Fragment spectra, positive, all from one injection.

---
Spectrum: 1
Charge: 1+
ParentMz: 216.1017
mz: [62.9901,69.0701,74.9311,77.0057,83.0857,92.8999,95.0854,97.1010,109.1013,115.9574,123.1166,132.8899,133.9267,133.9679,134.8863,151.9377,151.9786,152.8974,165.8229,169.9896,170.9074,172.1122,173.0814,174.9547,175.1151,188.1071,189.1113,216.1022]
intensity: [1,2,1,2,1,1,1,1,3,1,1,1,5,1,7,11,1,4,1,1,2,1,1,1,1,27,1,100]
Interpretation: C13H14NO2+; most likely C13H13NO2 as [M+H]+. No structure assigned. Observed at 166 s.

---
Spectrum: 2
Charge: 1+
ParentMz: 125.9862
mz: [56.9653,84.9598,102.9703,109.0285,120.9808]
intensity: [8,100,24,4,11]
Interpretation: Probably not a sample metabolite as such: calcium adduct ion, CaC3H4NO2+. Estimated probability 0.65. Observed at 169 s.

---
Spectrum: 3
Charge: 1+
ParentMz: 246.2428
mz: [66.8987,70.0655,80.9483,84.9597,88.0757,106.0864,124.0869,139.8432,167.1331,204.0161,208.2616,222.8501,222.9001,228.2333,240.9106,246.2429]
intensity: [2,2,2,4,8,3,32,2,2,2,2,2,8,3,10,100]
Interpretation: Ion formula probably C14H32NO2+. Observed at 178 s.

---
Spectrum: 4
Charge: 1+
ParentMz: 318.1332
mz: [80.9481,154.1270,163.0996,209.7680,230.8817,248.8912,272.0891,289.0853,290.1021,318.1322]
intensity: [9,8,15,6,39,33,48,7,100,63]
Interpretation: Ion formula probably C17H20NO5+. A better scan would help confirm this. Observed at 168 s.

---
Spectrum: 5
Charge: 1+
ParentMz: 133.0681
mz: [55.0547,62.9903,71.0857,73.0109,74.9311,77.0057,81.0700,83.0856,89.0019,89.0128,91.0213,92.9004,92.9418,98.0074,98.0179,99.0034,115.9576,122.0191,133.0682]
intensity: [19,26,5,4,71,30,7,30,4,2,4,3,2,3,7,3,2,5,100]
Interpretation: Ion formula probably C6H13OS+. Estimated probability 0.70. Observed at 167 s.
Peaks: 133.0682 = C6H13OS+ precursor; 91.0213 = C3H7OS+ (C3H6 lost); 83.0856 = C6H11+ (H2OS lost); 81.0700 = C6H9+ (H4OS lost); 77.0057 = C2H5OS+ (C4H8 lost); 73.0109 = C3H5S+ (C3H8O lost); 71.0857 = C5H11+ (CH2OS lost); 62.9903 = CH3OS+ (C5H10 lost); 55.0547 = C4H7+ (C2H6OS lost)
Candidates for C6H12OS [M+H]+, with the chance of each: 0.17 1-sulfinylhexane, CCCCCC=S=O; 0.04 3-methyl-1-sulfinylpentane, CCC(C)CC=S=O; 0.79 other

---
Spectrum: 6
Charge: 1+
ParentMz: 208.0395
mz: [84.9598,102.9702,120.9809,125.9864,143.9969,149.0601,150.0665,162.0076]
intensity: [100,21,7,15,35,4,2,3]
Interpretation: Probably not a sample metabolite as such: calcium adduct ion, CaC7H10N3O2+. Estimated probability 0.80. Observed at 172 s.

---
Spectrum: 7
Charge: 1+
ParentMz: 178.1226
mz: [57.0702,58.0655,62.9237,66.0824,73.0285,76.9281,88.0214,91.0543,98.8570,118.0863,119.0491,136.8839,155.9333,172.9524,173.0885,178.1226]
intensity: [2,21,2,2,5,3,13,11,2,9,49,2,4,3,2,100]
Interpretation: C11H16NO+; most likely C11H15NO as [M+H]+. No structure assigned. A better scan would help confirm this. Estimated probability 0.81. Observed at 165 s.
Peaks: 178.1226 = C11H16NO+ precursor; 119.0491 = C8H7O+ (C3H9N lost); 91.0543 = C7H7+ (C4H9NO lost); 58.0655 = C3H8N+; 57.0702 = C4H9+

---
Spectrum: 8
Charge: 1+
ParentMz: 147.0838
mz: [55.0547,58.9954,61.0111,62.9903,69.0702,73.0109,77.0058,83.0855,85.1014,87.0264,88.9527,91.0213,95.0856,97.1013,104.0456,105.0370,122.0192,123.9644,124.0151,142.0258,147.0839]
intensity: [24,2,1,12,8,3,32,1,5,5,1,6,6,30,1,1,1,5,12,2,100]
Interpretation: C7H15OS+; most likely C7H14OS as [M+H]+. No structure assigned. Estimated probability 0.85. Observed at 171 s.
Peaks: 147.0839 = C7H15OS+ precursor; 105.0370 = C4H9OS+ (C3H6 lost); 97.1013 = C7H13+ (H2OS lost); 95.0856 = C7H11+ (H4OS lost); 91.0213 = C3H7OS+ (C4H8 lost); 87.0264 = C4H7S+ (C3H8O lost); 85.1014 = C6H13+ (CH2OS lost); 77.0058 = C2H5OS+ (C5H10 lost); 73.0109 = C3H5S+ (C4H10O lost); 69.0702 = C5H9+ (C2H6OS lost); 62.9903 = CH3OS+ (C6H12 lost); 61.0111 = C2H5S+ (C5H10O lost); 58.9954 = C2H3S+ (C5H12O lost); 55.0547 = C4H7+ (C3H8OS lost)

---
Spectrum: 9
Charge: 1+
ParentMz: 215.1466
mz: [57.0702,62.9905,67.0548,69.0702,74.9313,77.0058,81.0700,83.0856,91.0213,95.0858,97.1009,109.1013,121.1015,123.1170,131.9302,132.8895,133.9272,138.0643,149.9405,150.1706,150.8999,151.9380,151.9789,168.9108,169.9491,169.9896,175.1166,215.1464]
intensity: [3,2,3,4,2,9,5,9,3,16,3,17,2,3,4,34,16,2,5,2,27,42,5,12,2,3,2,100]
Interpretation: Ion formula probably C12H23OS+. This spectrum alone may not be enough to confirm it. Observed at 175 s.

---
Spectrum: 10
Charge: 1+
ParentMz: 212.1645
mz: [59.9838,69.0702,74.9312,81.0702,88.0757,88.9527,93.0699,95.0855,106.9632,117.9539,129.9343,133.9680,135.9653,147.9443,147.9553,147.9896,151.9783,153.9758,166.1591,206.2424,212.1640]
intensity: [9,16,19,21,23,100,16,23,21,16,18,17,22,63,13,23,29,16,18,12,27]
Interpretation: Ion formula probably C12H22NO2+. Some main peaks are unassigned, so the spectrum may be mixed. Observed at 168 s.

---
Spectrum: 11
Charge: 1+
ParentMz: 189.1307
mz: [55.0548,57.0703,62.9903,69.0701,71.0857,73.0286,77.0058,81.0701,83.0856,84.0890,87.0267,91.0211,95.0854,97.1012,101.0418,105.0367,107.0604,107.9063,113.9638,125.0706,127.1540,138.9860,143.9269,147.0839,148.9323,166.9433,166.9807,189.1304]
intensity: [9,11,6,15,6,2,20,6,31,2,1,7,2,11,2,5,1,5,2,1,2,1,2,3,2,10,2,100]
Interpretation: C10H21OS+; most likely C10H20OS as [M+H]+. No structure assigned. Estimated probability 0.72. Observed at 166 s.
Peaks: 189.1304 = C10H21OS+ precursor; 147.0839 = C7H15OS+ (C3H6 lost); 105.0367 = C4H9OS+ (C6H12 lost); 101.0418 = C5H9S+ (C5H12O lost); 97.1012 = C7H13+ (C3H8OS lost); 95.0854 = C7H11+ (C3H10OS lost); 91.0211 = C3H7OS+ (C7H14 lost); 87.0267 = C4H7S+; 83.0856 = C6H11+; 81.0701 = C6H9+; 77.0058 = C2H5OS+; 71.0857 = C5H11+; 69.0701 = C5H9+; 62.9903 = CH3OS+; 57.0703 = C4H9+; 55.0548 = C4H7+

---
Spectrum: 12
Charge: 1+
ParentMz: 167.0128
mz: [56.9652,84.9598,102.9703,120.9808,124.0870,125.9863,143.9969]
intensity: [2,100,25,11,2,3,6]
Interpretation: Likely inorganic or metal-containing ion. Estimated probability 0.80. Observed at 174 s.

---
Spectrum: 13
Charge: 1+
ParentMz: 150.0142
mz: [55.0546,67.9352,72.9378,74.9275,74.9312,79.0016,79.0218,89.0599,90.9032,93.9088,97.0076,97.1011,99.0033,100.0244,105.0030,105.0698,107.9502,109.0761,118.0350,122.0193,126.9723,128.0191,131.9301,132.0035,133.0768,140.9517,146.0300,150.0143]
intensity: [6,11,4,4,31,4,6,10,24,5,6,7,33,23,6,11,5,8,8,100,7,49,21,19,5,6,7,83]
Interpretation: Precursor loses H2O to 132.0035, CO to 122.0193. Formula: undetermined. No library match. Observed at 166 s.

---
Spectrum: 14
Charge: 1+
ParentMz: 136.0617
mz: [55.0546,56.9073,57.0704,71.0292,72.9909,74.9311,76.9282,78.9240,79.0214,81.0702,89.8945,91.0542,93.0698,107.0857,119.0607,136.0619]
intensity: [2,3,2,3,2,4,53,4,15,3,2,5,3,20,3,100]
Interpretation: Ion formula probably C5H6N5+. A better scan would help confirm this. Observed at 173 s.

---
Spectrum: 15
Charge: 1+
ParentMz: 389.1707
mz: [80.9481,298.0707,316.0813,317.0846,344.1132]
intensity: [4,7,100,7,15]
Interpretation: Ion formula probably C20H25N2O6+. Estimated probability 0.55. Observed at 164 s.
Peaks: 344.1132 = C18H18NO6+ (C2H7N lost); 316.0813 = C16H14NO6+ (C4H11N lost)

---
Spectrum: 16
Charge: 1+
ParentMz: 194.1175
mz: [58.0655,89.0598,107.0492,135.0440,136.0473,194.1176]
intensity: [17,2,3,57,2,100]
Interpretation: C11H16NO2+; most likely C11H16NO2 as [M]+. No structure assigned. Estimated probability 0.88. Observed at 168 s.
Peaks: 194.1176 = C11H16NO2+ precursor; 135.0440 = C8H7O2+ (C3H9N lost); 107.0492 = C7H7O+ (C4H9NO lost); 58.0655 = C3H8N+
Candidates for C11H16NO2 [M]+, with the chance of each: 0.57 (4-carboxyphenyl)methyl-trimethylazanium, C[N+](C)(C)Cc1ccc(C(=O)O)cc1; 0.06 (3-carboxyphenyl)methyl-trimethylazanium, C[N+](C)(C)Cc1cccc(C(=O)O)c1; 0.37 other

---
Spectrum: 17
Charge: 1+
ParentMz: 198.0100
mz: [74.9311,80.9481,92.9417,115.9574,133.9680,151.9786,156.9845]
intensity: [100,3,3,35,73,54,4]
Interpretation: Likely inorganic or metal-containing ion. Estimated probability 0.80. Observed at 176 s.

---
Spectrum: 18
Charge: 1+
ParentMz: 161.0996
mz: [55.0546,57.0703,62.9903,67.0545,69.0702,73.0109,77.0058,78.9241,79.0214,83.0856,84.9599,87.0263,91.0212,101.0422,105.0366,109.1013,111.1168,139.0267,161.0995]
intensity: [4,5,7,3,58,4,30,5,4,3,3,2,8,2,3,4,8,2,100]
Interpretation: C8H17OS+; most likely C8H16OS as [M+H]+. No structure assigned. Estimated probability 0.85. Observed at 171 s.
Peaks: 161.0995 = C8H17OS+ precursor; 111.1168 = C8H15+ (H2OS lost); 109.1013 = C8H13+ (H4OS lost); 105.0366 = C4H9OS+ (C4H8 lost); 101.0422 = C5H9S+ (C3H8O lost); 91.0212 = C3H7OS+ (C5H10 lost); 83.0856 = C6H11+ (C2H6OS lost); 79.0214 = C2H7OS+ (C6H10 lost); 77.0058 = C2H5OS+ (C6H12 lost); 73.0109 = C3H5S+ (C5H12O lost); 69.0702 = C5H9+ (C3H8OS lost); 67.0545 = C5H7+ (C3H10OS lost); 62.9903 = CH3OS+ (C7H14 lost); 57.0703 = C4H9+; 55.0546 = C4H7+
Candidates for C8H16OS [M+H]+, with the chance of each: 0.22 1-sulfinyloctane, CCCCCCCC=S=O; 0.04 3-butyl-1-oxido-2,3,4,5-tetrahydrothiophen-1-ium, CCCCC1CC[S+]([O-])C1; 0.04 2,4,6-trimethylthiane 1-oxide, CC1CC(C)S(=O)C(C)C1; 0.70 other

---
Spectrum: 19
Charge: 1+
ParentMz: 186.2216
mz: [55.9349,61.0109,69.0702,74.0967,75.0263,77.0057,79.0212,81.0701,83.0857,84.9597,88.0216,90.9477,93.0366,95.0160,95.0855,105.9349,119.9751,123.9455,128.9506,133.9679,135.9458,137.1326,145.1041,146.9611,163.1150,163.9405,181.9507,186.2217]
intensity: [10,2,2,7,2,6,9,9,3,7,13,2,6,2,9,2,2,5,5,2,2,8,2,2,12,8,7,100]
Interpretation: Ion formula probably C12H28N+. Observed at 167 s.

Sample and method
Mass spectrometer: Q Exactive
Preparation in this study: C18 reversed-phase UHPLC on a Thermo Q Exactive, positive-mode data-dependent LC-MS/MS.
Run type: standard
Method: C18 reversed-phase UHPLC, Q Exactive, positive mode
Material: standard mix
Project: EMP 500 Metabolomics
